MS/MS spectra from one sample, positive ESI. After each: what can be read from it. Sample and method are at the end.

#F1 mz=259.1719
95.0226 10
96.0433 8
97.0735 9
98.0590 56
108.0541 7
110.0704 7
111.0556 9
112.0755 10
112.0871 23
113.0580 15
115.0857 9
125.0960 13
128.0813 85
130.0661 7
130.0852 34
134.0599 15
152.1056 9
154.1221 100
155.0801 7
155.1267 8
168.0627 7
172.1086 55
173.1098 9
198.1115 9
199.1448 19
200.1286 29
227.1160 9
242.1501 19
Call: Unknown. RT = 101 s

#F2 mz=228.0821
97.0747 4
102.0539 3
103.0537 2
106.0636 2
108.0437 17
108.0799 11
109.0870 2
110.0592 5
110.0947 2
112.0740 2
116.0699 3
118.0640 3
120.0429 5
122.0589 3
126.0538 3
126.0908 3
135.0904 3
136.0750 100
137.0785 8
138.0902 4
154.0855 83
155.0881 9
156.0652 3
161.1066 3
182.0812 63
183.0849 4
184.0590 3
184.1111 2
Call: C10H14NO5+; most likely C10H13NO5 as [M+H]+. No structure assigned. Likely class: Carboxylic acids and derivatives. RT = 113 s.
Annotated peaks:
182.0812 C9H12NO3+ loss of CH2O2
154.0855 C8H12NO2+ loss of C2H2O3
138.0902 C8H12NO+ loss of C2H2O4
136.0750 C8H10NO+ loss of C2H4O4
120.0429 C7H6NO+
110.0592 C6H8NO+
108.0799 C7H10N+
108.0437 C6H6NO+

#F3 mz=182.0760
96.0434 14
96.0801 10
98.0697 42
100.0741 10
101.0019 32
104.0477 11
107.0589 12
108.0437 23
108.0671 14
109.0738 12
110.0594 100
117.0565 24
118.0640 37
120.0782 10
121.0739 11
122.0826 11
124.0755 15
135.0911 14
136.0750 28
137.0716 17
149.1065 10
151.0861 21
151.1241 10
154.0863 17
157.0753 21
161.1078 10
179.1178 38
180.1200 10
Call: Unknown. RT = 108 s

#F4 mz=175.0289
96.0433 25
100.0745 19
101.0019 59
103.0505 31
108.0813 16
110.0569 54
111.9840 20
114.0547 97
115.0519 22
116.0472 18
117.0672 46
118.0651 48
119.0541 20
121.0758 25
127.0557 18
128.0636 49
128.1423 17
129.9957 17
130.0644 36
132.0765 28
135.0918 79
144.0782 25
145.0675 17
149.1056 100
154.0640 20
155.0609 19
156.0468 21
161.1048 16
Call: Unassigned. RT = 102 s

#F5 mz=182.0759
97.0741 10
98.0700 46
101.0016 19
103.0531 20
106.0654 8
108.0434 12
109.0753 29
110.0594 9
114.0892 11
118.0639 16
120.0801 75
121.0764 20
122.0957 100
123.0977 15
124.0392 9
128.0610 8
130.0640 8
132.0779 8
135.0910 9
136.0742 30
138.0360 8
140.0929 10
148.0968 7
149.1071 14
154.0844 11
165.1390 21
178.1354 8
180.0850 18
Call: Tentative composition C7H13NNaO3+. This ion alone may not settle the call. Some main peaks are unassigned, so the spectrum may be mixed. RT = 115 s

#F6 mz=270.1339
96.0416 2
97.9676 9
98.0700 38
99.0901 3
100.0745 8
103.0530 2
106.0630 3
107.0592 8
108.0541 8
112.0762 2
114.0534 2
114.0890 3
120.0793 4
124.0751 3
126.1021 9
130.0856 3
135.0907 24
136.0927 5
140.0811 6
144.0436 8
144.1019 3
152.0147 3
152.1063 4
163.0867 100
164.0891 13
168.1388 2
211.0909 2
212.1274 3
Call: [M+H]+ of C14H15N5O; a weak lead is Endralazine, NNc1cc2c(nn1)CCN(C(=O)c1ccccc1)C2 or something close to it. RT = 123 s.
Annotated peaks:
163.0867 C9H11N2O+
144.0436 C9H6NO+
140.0811 C6H10N3O+
135.0907 C8H11N2+
126.1021 C6H12N3+
108.0541 C5H6N3+
107.0592 C6H7N2+
98.0700 C4H8N3+

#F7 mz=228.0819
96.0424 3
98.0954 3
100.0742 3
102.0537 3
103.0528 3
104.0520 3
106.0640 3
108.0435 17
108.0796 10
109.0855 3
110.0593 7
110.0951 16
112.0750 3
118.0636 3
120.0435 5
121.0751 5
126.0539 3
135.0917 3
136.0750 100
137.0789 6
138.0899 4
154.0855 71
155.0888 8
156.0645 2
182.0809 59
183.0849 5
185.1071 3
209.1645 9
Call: C10H14NO5+; most likely C10H13NO5 as [M+H]+. No structure assigned. Likely class: Carboxylic acids and derivatives. RT = 108 s.
Annotated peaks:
182.0809 C9H12NO3+ loss of CH2O2
154.0855 C8H12NO2+ loss of C2H2O3
138.0899 C8H12NO+ loss of C2H2O4
136.0750 C8H10NO+ loss of C2H4O4
120.0435 C7H6NO+
110.0951 C7H12N+
110.0593 C6H8NO+
108.0796 C7H10N+
108.0435 C6H6NO+

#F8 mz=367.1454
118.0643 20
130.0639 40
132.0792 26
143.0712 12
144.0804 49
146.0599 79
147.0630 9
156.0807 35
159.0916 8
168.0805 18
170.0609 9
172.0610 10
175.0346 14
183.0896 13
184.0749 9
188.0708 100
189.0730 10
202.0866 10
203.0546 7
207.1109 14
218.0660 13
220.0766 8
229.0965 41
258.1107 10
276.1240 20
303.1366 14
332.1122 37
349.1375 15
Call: Likely 1-beta-D-Glucopyranosyl-L-tryptophan, NC(Cc1cn(C2OC(CO)C(O)C(O)C2O)c2ccccc12)C(=O)O (C17H22N2O7, [M+H]+). RT = 106 s.
Ranked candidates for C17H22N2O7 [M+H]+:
70% 1-beta-D-Glucopyranosyl-L-tryptophan, NC(Cc1cn(C2OC(CO)C(O)C(O)C2O)c2ccccc12)C(=O)O
9% Tryptophan 2-C-mannoside, NC(Cc1c(C2OC(CO)C(O)C(O)C2O)[nH]c2ccccc12)C(=O)O
21% not listed
Annotated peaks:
349.1375 C17H21N2O6+ loss of H2O
332.1122 C17H18NO6+ loss of H2O + NH3
276.1240 C15H18NO4+ loss of C2H5NO3
258.1107 C15H16NO3+
229.0965 C13H13N2O2+
220.0766 C15H10NO+
218.0660 C8H12NO6+
207.1109 C11H15N2O2+
203.0546 C8H11O6+
202.0866 C12H12NO2+
188.0708 C11H10NO2+
184.0749 C12H10NO+
183.0896 C12H11N2+
175.0346 C5H7N2O5+
172.0610 C7H10NO4+
170.0609 C11H8NO+
168.0805 C12H10N+
159.0916 C10H11N2+ tryptophan immonium
156.0807 C11H10N+
146.0599 C9H8NO+
144.0804 C10H10N+
143.0712 C7H11O3+
132.0792 C9H10N+
130.0639 C9H8N+ indolylmethyl (quinolinium)
118.0643 C8H8N+

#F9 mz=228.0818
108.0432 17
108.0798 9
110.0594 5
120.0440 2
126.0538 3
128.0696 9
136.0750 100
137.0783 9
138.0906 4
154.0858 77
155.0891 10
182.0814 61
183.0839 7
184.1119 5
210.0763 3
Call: C10H14NO5+; most likely C10H13NO5 as [M+H]+. No structure assigned. Likely class: Carboxylic acids and derivatives. RT = 122 s.
Annotated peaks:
182.0814 C9H12NO3+ loss of CH2O2
154.0858 C8H12NO2+ loss of C2H2O3
138.0906 C8H12NO+ loss of C2H2O4
136.0750 C8H10NO+ loss of C2H4O4
128.0696 C6H10NO2+
110.0594 C6H8NO+
108.0798 C7H10N+
108.0432 C6H6NO+

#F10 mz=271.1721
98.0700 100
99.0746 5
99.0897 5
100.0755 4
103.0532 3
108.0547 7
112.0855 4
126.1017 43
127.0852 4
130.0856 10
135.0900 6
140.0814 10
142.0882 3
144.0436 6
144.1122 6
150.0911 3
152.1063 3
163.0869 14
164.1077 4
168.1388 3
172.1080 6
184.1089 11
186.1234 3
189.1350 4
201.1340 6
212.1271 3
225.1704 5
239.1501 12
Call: Ranked ion formulas (unconfirmed): C12H23N4O3+ 0.23. Low-mass fragments fit 99.0897 C5H11N2+. RT = 118 s

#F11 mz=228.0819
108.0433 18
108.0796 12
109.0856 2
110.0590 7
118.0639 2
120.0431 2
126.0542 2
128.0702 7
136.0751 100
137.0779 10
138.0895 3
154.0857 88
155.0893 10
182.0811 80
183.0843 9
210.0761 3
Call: C10H14NO5+; most likely C10H13NO5 as [M+H]+. No structure assigned. Likely class: Carboxylic acids and derivatives. RT = 132 s.
Annotated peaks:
182.0811 C9H12NO3+ loss of CH2O2
154.0857 C8H12NO2+ loss of C2H2O3
136.0751 C8H10NO+ loss of C2H4O4
128.0702 C6H10NO2+
110.0590 C6H8NO+
108.0796 C7H10N+
108.0433 C6H6NO+

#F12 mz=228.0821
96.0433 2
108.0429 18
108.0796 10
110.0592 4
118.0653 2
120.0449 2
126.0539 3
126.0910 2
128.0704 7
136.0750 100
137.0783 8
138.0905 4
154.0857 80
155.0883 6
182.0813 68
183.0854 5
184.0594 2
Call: C10H14NO5+; most likely C10H13NO5 as [M+H]+. No structure assigned. Likely class: Carboxylic acids and derivatives. RT = 125 s.
Annotated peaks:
182.0813 C9H12NO3+ loss of CH2O2
154.0857 C8H12NO2+ loss of C2H2O3
136.0750 C8H10NO+ loss of C2H4O4
128.0704 C6H10NO2+
110.0592 C6H8NO+
108.0796 C7H10N+
108.0429 C6H6NO+

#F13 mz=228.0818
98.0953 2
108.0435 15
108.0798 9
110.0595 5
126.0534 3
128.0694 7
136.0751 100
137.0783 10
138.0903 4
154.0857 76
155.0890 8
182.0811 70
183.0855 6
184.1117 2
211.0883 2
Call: C10H14NO5+; most likely C10H13NO5 as [M+H]+. No structure assigned. Likely class: Carboxylic acids and derivatives. RT = 131 s.
Annotated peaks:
182.0811 C9H12NO3+ loss of CH2O2
154.0857 C8H12NO2+ loss of C2H2O3
136.0751 C8H10NO+ loss of C2H4O4
128.0694 C6H10NO2+
110.0595 C6H8NO+
108.0798 C7H10N+
108.0435 C6H6NO+

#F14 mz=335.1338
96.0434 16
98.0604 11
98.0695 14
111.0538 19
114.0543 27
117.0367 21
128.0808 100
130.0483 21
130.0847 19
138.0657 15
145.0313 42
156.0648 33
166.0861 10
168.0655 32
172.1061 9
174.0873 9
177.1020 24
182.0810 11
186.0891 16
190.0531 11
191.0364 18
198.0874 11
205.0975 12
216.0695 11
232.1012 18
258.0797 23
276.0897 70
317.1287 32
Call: Unassigned. RT = 119 s

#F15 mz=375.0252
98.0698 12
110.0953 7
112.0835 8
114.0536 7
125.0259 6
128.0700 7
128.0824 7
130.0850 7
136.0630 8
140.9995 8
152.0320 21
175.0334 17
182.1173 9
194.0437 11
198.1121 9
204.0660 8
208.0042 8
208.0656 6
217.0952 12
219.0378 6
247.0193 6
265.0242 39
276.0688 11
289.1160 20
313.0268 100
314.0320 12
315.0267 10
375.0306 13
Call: Ranked ion formulas (unconfirmed): C11H16N2NaO7S2+ 0.09. RT = 101 s

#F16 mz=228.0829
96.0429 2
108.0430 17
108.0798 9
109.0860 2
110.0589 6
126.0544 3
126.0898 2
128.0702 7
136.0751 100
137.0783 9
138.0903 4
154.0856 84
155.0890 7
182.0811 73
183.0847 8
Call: C10H14NO5+; most likely C10H13NO5 as [M+H]+. No structure assigned. RT = 135 s.
Annotated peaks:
182.0811 C9H12NO3+ loss of CH2O2
154.0856 C8H12NO2+ loss of C2H2O3
138.0903 C8H12NO+ loss of C2H2O4
136.0751 C8H10NO+ loss of C2H4O4
128.0702 C6H10NO2+
110.0589 C6H8NO+
108.0798 C7H10N+
108.0430 C6H6NO+

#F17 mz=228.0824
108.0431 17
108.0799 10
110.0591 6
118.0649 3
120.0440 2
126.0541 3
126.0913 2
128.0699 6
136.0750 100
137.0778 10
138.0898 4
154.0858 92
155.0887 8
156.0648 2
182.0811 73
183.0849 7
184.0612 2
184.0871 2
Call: C10H14NO5+; most likely C10H13NO5 as [M+H]+. No structure assigned. Likely class: Carboxylic acids and derivatives. RT = 130 s.
Annotated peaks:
182.0811 C9H12NO3+ loss of CH2O2
154.0858 C8H12NO2+ loss of C2H2O3
136.0750 C8H10NO+ loss of C2H4O4
128.0699 C6H10NO2+
110.0591 C6H8NO+
108.0799 C7H10N+
108.0431 C6H6NO+

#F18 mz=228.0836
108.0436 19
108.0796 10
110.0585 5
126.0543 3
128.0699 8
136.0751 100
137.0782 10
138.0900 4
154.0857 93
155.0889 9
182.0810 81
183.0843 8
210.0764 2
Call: C10H14NO5+; most likely C10H13NO5 as [M+H]+. No structure assigned. Likely class: Carboxylic acids and derivatives. RT = 134 s.
Annotated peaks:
182.0810 C9H12NO3+ loss of CH2O2
154.0857 C8H12NO2+ loss of C2H2O3
136.0751 C8H10NO+ loss of C2H4O4
128.0699 C6H10NO2+
110.0585 C6H8NO+
108.0796 C7H10N+
108.0436 C6H6NO+

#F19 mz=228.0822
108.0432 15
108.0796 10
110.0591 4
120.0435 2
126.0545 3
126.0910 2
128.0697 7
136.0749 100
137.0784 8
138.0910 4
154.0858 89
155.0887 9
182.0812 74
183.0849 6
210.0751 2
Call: C10H14NO5+; most likely C10H13NO5 as [M+H]+. No structure assigned. Likely class: Carboxylic acids and derivatives. RT = 129 s.
Annotated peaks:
182.0812 C9H12NO3+ loss of CH2O2
154.0858 C8H12NO2+ loss of C2H2O3
138.0910 C8H12NO+ loss of C2H2O4
136.0749 C8H10NO+ loss of C2H4O4
128.0697 C6H10NO2+
110.0591 C6H8NO+
108.0796 C7H10N+
108.0432 C6H6NO+

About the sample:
Species: Photorhabdus or Xenorhabdus
Instrument: impact
Preparation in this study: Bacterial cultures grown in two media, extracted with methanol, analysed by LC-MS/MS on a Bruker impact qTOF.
Extract: methanol
Material: bacterial culture extract
Method: Bruker impact qTOF LC-MS/MS
Data set: PhotoXeno Thai screen
MassIVE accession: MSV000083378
